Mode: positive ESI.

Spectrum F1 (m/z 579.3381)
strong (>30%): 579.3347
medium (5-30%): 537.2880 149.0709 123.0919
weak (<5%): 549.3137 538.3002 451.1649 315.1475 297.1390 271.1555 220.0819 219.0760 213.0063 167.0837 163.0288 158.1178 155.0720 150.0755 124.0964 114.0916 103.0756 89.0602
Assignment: Ion formula probably C26H52NaO12+. Another ion of the same compound would help confirm this. RT 3.7 min.

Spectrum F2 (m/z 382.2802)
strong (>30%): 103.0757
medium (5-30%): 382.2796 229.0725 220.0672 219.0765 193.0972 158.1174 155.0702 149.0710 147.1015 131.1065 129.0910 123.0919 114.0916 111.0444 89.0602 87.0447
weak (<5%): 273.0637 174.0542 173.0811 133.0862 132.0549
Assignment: Ion formula probably C18H40NO7+. This scan alone may not settle the call. RT 3.6 min.
Peak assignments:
  87.0447 C4H7O2+
  89.0602 C4H9O2+
  103.0757 C5H11O2+
  111.0444 C6H7O2+
  114.0916 C6H12NO+
  129.0910 C7H13O2+
  131.1065 C7H15O2+
  133.0862 C6H13O3+
  147.1015 C7H15O3+
  158.1174 C8H16NO2+
  173.0811 C8H13O4+
  382.2796 C18H40NO7+ precursor

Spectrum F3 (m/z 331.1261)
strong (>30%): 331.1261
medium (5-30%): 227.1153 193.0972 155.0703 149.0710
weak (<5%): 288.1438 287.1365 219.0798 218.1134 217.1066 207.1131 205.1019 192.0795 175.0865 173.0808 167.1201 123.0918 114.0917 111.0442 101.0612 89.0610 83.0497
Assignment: Likely formula C15H20N2O5 ([M+Na]+, ion C15H20N2NaO5+). Another ion of the same compound would help confirm this. RT 3.6 min.
Peak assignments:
  83.0497 C5H7O+
  89.0610 C4H9O2+
  101.0612 C5H9O2+
  111.0442 C6H7O2+
  114.0917 C6H12NO+
  123.0918 C7H11N2+
  167.1201 C9H15N2O+
  227.1153 C12H16N2NaO+
  287.1365 C14H20N2NaO3+
  331.1261 C15H20N2NaO5+ precursor

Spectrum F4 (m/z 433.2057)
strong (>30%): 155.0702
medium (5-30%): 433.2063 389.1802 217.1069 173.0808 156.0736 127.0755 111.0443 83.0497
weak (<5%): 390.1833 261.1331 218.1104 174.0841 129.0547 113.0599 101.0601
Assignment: [M+H]+ of C20H32O10; best candidate, uncertain: 1,4,7,14,17,20-hexaoxacyclohexacosane-8,13,21,26-tetrone, O=C1CCCCC(=O)OCCOCCOC(=O)CCCCC(=O)OCCOCCO1. RT 3.7 min.
Peak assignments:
  83.0497 C5H7O+
  111.0443 C6H7O2+
  127.0755 C7H11O2+
  129.0547 C6H9O3+
  173.0808 C8H13O4+
  217.1069 C10H17O5+
  389.1802 C18H29O9+
  433.2063 C20H33O10+ precursor
Structure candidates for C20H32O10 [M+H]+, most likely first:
  1,4,7,14,17,20-hexaoxacyclohexacosane-8,13,21,26-tetrone, O=C1CCCCC(=O)OCCOCCOC(=O)CCCCC(=O)OCCOCCO1 (0.67)
  none of these (0.33)

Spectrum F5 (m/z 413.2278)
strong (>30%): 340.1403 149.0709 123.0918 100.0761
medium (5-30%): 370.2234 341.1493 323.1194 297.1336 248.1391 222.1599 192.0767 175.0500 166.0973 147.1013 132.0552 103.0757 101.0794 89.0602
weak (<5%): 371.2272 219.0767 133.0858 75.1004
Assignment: Ion formula probably C21H29N6O3+. RT 3.7 min.
Peak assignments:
  100.0761 C5H10NO+
  103.0757 C5H11O2+
  123.0918 C7H11N2+
  132.0552 C7H6N3+
  149.0709 C8H9N2O+
  166.0973 C8H12N3O+
  175.0500 C9H7N2O2+
  192.0767 C9H10N3O2+
  219.0767 C11H11N2O3+
  222.1599 C12H20N3O+
  248.1391 C13H18N3O2+
  297.1336 C16H17N4O2+
  340.1403 C17H18N5O3+
  370.2234 C20H28N5O2+

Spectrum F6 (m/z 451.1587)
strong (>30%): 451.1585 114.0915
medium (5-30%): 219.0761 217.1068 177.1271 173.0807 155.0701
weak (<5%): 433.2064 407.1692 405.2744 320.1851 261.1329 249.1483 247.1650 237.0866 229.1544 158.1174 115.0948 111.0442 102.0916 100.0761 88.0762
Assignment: Tentative formulas, best first: C17H27N2O12+ (85% of fragment height). RT 3.6 min.

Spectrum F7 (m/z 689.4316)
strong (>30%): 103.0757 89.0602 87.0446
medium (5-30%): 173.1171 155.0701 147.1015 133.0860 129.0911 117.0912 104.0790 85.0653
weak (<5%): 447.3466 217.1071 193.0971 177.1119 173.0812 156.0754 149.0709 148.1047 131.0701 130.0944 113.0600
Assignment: Likely formula C32H64O15 ([M+H]+, ion C32H65O15+). RT 3.7 min.
Peak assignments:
  85.0653 C5H9O+
  87.0446 C4H7O2+
  89.0602 C4H9O2+
  103.0757 C5H11O2+
  117.0912 C6H13O2+
  129.0911 C7H13O2+
  133.0860 C6H13O3+
  147.1015 C7H15O3+
  173.1171 C9H17O3+
  217.1071 C10H17O5+
Structure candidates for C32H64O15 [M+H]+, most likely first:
  C=CCOCCOCCOCCOCCOCCOCCOCCOCCOCCOCCOCCOCCOCCOCCOC (0.44)
  C=COCCCOCCOCCOCCOCCOCCOCCOCCOCCOCCOCCOCCOCCOCCOC (0.03)
  COCCOCCOCCOCCOCCOCCOCCOCCOCCOCCOCCOCCOCCOC1CCCCO1 (in silico) (0.03)
  none of these (0.50)

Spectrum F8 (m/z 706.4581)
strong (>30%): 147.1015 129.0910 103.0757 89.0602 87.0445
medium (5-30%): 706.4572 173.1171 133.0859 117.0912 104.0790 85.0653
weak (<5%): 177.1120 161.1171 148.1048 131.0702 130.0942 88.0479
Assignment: Ion formula probably C32H68NO15+. RT 3.7 min.
Peak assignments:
  85.0653 C5H9O+
  87.0445 C4H7O2+
  89.0602 C4H9O2+
  103.0757 C5H11O2+
  117.0912 C6H13O2+
  129.0910 C7H13O2+
  133.0859 C6H13O3+
  147.1015 C7H15O3+
  173.1171 C9H17O3+
  177.1120 C8H17O4+
  706.4572 C32H68NO15+ precursor
Structure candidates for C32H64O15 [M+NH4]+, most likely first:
  C=CCOCCOCCOCCOCCOCCOCCOCCOCCOCCOCCOCCOCCOCCOCCOC (0.30)
  COCCOCCOCCOCCOCCOCCOCCOCCOCCOCCOCCOCCOCCOC1CCCCO1 (in silico) (0.03)
  C=C(C)OCCOCCOCCOCCOCCOCCOCCOCCOCCOCCOCCOCCOCCOCCOC (in silico) (0.03)
  none of these (0.64)

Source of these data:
Species: Homo sapiens
Mass spectrometer: Q Exactive
Preparation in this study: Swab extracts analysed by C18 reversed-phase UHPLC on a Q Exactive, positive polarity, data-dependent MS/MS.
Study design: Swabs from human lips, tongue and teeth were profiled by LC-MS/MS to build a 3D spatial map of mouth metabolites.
Material: mouth swab
Method: C18 RP-UHPLC, Q Exactive, positive mode
Title: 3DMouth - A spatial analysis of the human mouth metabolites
